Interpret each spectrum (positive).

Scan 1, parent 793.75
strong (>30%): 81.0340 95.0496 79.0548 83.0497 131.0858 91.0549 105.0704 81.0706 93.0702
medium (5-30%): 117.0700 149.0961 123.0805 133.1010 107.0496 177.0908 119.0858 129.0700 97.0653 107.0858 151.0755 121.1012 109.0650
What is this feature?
Fragments with one fitting formula: 131.0858 C10H11+, 129.0700 C10H9+, 123.0805 C8H11O+, 121.1012 C9H13+, 119.0858 C9H11+, 117.0700 C9H9+, 109.0650 C7H9O+, 107.0858 C8H11+, 107.0496 C7H7O+, 105.0704 C8H9+, 97.0653 C6H9O+, 95.0496 C6H7O+, 93.0702 C7H9+, 91.0549 C7H7+, 83.0497 C5H7O+, 81.0706 C6H9+, 81.0340 C5H5O+, 79.0548 C6H7+. Often a marker: 91.0549 (benzyl or tropylium); isomers are possible. Retention 4.1 min.

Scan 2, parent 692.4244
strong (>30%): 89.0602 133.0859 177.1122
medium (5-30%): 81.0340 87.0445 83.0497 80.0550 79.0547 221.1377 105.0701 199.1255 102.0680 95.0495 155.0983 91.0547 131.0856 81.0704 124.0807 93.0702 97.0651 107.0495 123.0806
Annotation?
Fragments with one fitting formula: 131.0856 C10H11+, 123.0806 C8H11O+, 107.0495 C7H7O+, 105.0701 C8H9+, 97.0651 C6H9O+, 95.0495 C6H7O+, 93.0702 C7H9+, 91.0547 C7H7+, 89.0602 C4H9O2+, 87.0445 C4H7O2+, 83.0497 C5H7O+, 81.0704 C6H9+, 81.0340 C5H5O+, 79.0547 C6H7+. Often a marker: 89.0602 (polyethylene glycol unit); isomers are possible. Retention 4.1 min.

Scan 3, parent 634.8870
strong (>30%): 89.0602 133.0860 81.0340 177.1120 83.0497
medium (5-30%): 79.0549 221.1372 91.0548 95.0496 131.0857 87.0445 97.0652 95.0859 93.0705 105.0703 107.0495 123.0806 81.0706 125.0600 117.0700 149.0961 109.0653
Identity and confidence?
Fragments with one fitting formula: 149.0961 C10H13O+, 131.0857 C10H11+, 125.0600 C7H9O2+, 123.0806 C8H11O+, 117.0700 C9H9+, 109.0653 C7H9O+, 107.0495 C7H7O+, 105.0703 C8H9+, 97.0652 C6H9O+, 95.0859 C7H11+, 95.0496 C6H7O+, 93.0705 C7H9+, 91.0548 C7H7+, 89.0602 C4H9O2+, 87.0445 C4H7O2+, 83.0497 C5H7O+, 81.0706 C6H9+, 81.0340 C5H5O+, 79.0549 C6H7+. Often a marker: 91.0548 (benzyl or tropylium), 89.0602 (polyethylene glycol unit); isomers are possible. Retention 4.1 min.

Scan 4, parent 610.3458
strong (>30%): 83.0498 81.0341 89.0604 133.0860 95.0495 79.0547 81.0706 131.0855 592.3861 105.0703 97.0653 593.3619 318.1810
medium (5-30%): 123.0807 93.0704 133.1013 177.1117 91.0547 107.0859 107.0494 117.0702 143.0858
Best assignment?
Fragments with one fitting formula: 143.0858 C11H11+, 131.0855 C10H11+, 123.0807 C8H11O+, 117.0702 C9H9+, 107.0859 C8H11+, 107.0494 C7H7O+, 105.0703 C8H9+, 97.0653 C6H9O+, 95.0495 C6H7O+, 93.0704 C7H9+, 91.0547 C7H7+, 89.0604 C4H9O2+, 83.0498 C5H7O+, 81.0706 C6H9+, 81.0341 C5H5O+, 79.0547 C6H7+. Often a marker: 91.0547 (benzyl or tropylium), 89.0604 (polyethylene glycol unit); isomers are possible. Retention 4.2 min.

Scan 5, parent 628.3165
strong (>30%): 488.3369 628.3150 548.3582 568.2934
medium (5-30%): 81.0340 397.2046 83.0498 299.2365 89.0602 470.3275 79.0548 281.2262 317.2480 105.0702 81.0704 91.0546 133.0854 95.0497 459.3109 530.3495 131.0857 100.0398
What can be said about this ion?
Fragments with one fitting formula: 131.0857 C10H11+, 105.0702 C8H9+, 100.0398 C4H6NO2+, 95.0497 C6H7O+, 91.0546 C7H7+, 89.0602 C4H9O2+, 83.0498 C5H7O+, 81.0704 C6H9+, 81.0340 C5H5O+, 79.0548 C6H7+. Retention 4.2 min.

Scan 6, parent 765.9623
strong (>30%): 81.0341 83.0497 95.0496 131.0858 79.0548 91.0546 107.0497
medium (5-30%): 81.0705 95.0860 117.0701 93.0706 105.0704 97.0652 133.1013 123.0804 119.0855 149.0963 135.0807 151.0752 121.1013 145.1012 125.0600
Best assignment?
Fragments with one fitting formula: 149.0963 C10H13O+, 145.1012 C11H13+, 135.0807 C9H11O+, 131.0858 C10H11+, 125.0600 C7H9O2+, 121.1013 C9H13+, 119.0855 C9H11+, 117.0701 C9H9+, 107.0497 C7H7O+, 105.0704 C8H9+, 97.0652 C6H9O+, 95.0860 C7H11+, 95.0496 C6H7O+, 93.0706 C7H9+, 91.0546 C7H7+, 83.0497 C5H7O+, 81.0705 C6H9+, 81.0341 C5H5O+, 79.0548 C6H7+. Often a marker: 91.0546 (benzyl or tropylium); isomers are possible. Retention 4.2 min.

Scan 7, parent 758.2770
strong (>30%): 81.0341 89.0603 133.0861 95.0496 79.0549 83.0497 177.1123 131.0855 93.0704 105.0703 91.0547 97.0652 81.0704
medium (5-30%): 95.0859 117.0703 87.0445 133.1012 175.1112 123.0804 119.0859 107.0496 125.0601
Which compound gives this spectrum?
Fragments with one fitting formula: 131.0855 C10H11+, 125.0601 C7H9O2+, 119.0859 C9H11+, 117.0703 C9H9+, 107.0496 C7H7O+, 105.0703 C8H9+, 97.0652 C6H9O+, 95.0859 C7H11+, 95.0496 C6H7O+, 93.0704 C7H9+, 91.0547 C7H7+, 89.0603 C4H9O2+, 87.0445 C4H7O2+, 83.0497 C5H7O+, 81.0704 C6H9+, 81.0341 C5H5O+, 79.0549 C6H7+. Often a marker: 91.0547 (benzyl or tropylium), 89.0603 (polyethylene glycol unit); isomers are possible. Retention 4.2 min.

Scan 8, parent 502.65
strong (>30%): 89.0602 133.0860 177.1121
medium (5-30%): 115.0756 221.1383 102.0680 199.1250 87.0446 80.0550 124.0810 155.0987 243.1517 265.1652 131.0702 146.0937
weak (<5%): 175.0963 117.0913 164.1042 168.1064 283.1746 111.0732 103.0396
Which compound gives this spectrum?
Fragments with one fitting formula: 115.0756 C6H11O2+, 89.0602 C4H9O2+, 87.0446 C4H7O2+. Often a marker: 89.0602 (polyethylene glycol unit); isomers are possible. Retention 4.2 min.

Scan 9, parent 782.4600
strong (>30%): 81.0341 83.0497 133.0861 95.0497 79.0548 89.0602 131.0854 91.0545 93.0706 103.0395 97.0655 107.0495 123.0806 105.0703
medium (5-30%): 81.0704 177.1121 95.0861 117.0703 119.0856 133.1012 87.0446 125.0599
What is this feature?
Fragments with one fitting formula: 131.0854 C10H11+, 125.0599 C7H9O2+, 123.0806 C8H11O+, 119.0856 C9H11+, 117.0703 C9H9+, 107.0495 C7H7O+, 105.0703 C8H9+, 103.0395 C4H7O3+, 97.0655 C6H9O+, 95.0861 C7H11+, 95.0497 C6H7O+, 93.0706 C7H9+, 91.0545 C7H7+, 89.0602 C4H9O2+, 87.0446 C4H7O2+, 83.0497 C5H7O+, 81.0704 C6H9+, 81.0341 C5H5O+, 79.0548 C6H7+. Often a marker: 91.0545 (benzyl or tropylium), 89.0602 (polyethylene glycol unit); isomers are possible. Retention 4.3 min.

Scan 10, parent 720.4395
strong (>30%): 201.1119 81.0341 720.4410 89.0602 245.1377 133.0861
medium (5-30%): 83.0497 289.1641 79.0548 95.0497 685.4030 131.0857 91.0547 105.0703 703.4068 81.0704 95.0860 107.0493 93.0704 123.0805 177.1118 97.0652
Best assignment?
Fragments with one fitting formula: 131.0857 C10H11+, 123.0805 C8H11O+, 107.0493 C7H7O+, 105.0703 C8H9+, 97.0652 C6H9O+, 95.0860 C7H11+, 95.0497 C6H7O+, 93.0704 C7H9+, 91.0547 C7H7+, 89.0602 C4H9O2+, 83.0497 C5H7O+, 81.0704 C6H9+, 81.0341 C5H5O+, 79.0548 C6H7+. Often a marker: 89.0602 (polyethylene glycol unit); isomers are possible. Retention 4.3 min.

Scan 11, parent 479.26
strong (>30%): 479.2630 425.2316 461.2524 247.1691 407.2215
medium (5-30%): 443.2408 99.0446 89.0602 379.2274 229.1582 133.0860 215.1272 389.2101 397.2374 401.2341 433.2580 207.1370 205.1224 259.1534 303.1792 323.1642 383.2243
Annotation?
Fragments with one fitting formula: 99.0446 C5H7O2+, 89.0602 C4H9O2+. Often a marker: 89.0602 (polyethylene glycol unit); isomers are possible. Retention 4.3 min.

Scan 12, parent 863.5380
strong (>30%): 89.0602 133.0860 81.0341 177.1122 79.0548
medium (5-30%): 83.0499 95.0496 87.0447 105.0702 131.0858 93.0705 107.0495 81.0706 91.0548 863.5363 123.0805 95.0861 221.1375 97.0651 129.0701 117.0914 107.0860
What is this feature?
Fragments with one fitting formula: 131.0858 C10H11+, 129.0701 C10H9+, 123.0805 C8H11O+, 117.0914 C6H13O2+, 107.0860 C8H11+, 107.0495 C7H7O+, 105.0702 C8H9+, 97.0651 C6H9O+, 95.0861 C7H11+, 95.0496 C6H7O+, 93.0705 C7H9+, 91.0548 C7H7+, 89.0602 C4H9O2+, 87.0447 C4H7O2+, 83.0499 C5H7O+, 81.0706 C6H9+, 81.0341 C5H5O+, 79.0548 C6H7+. Often a marker: 91.0548 (benzyl or tropylium), 89.0602 (polyethylene glycol unit); isomers are possible. Retention 4.3 min.

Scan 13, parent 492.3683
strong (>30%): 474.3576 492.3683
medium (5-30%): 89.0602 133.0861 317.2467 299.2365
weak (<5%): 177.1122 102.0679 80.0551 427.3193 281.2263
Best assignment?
Fragments with one fitting formula: 89.0602 C4H9O2+. Retention 4.3 min.

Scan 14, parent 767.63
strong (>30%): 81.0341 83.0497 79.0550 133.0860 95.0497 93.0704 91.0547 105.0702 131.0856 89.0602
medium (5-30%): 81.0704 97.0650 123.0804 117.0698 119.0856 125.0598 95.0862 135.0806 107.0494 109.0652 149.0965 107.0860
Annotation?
Fragments with one fitting formula: 149.0965 C10H13O+, 135.0806 C9H11O+, 131.0856 C10H11+, 125.0598 C7H9O2+, 119.0856 C9H11+, 117.0698 C9H9+, 109.0652 C7H9O+, 107.0860 C8H11+, 107.0494 C7H7O+, 105.0702 C8H9+, 97.0650 C6H9O+, 95.0862 C7H11+, 95.0497 C6H7O+, 93.0704 C7H9+, 91.0547 C7H7+, 89.0602 C4H9O2+, 83.0497 C5H7O+, 81.0704 C6H9+, 81.0341 C5H5O+, 79.0550 C6H7+. Often a marker: 91.0547 (benzyl or tropylium), 89.0602 (polyethylene glycol unit); isomers are possible. Retention 4.3 min.

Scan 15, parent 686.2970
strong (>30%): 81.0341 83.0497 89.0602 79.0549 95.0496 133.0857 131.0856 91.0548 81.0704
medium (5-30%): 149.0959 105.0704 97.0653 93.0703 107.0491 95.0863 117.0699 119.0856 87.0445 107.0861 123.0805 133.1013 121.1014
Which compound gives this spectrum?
Fragments with one fitting formula: 131.0856 C10H11+, 123.0805 C8H11O+, 121.1014 C9H13+, 119.0856 C9H11+, 117.0699 C9H9+, 107.0861 C8H11+, 105.0704 C8H9+, 97.0653 C6H9O+, 95.0863 C7H11+, 95.0496 C6H7O+, 93.0703 C7H9+, 91.0548 C7H7+, 89.0602 C4H9O2+, 87.0445 C4H7O2+, 83.0497 C5H7O+, 81.0704 C6H9+, 81.0341 C5H5O+, 79.0549 C6H7+. Often a marker: 91.0548 (benzyl or tropylium), 89.0602 (polyethylene glycol unit); isomers are possible. Retention 4.4 min.

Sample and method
Species: Homo sapiens
Mass spectrometer: Q Exactive
Run details: material: feces; method: Q Exactive
Project: AMG SeedGrant
Accession: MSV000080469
